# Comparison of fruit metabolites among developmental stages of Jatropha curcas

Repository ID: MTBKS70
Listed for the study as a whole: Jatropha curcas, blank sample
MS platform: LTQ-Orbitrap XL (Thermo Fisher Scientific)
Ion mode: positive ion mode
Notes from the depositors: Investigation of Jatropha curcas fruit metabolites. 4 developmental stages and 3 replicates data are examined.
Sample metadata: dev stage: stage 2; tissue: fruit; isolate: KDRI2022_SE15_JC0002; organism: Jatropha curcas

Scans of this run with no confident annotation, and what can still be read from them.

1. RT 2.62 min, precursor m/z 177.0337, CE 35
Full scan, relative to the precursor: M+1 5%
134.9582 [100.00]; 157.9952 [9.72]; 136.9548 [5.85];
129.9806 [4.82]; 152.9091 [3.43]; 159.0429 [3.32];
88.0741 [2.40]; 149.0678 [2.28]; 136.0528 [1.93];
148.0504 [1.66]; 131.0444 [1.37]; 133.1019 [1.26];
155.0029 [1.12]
Likely inorganic or metal-containing ion. A better scan would help confirm this. (p = 0.78)

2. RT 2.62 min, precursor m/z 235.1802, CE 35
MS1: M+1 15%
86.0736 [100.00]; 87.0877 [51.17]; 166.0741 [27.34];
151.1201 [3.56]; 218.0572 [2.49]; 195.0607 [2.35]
Ion formula probably C14H23N2O+. A better scan would help confirm this. (p = 0.69)

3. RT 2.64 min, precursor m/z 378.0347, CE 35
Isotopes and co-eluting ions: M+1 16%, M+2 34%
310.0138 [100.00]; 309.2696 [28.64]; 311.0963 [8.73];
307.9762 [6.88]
Likely inorganic or metal-containing ion. A better scan would help confirm this. (p = 0.78)
